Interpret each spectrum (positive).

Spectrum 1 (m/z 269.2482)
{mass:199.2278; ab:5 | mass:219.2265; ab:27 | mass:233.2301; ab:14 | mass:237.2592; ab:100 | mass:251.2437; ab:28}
Tentative composition C17H33O2+. Observed at 21.8 min.

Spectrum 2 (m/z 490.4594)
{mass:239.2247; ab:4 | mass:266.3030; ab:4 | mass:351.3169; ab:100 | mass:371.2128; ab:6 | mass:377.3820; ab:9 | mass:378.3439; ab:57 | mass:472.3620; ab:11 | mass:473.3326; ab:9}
Ion formula C28H56N7+; adduct and structure open. This scan alone may not settle the call. Observed at 21.7 min.

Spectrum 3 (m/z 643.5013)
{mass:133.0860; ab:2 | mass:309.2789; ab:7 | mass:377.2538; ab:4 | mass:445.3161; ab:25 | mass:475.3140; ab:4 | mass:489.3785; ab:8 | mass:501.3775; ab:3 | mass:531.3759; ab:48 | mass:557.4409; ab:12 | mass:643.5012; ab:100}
Formula candidates: C39H67N2O5+ (score 0.14, explains 98%). Observed at 21.7 min.

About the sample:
Species: Homo sapiens
Mass spectrometer: LTQ Orbitrap Velos
Study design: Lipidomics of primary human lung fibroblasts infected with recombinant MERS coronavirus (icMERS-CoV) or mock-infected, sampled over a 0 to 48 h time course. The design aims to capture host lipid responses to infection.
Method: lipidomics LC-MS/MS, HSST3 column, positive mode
Time: 36 h
Treatment: mock infection (control)
Material: primary lung fibroblasts
Study: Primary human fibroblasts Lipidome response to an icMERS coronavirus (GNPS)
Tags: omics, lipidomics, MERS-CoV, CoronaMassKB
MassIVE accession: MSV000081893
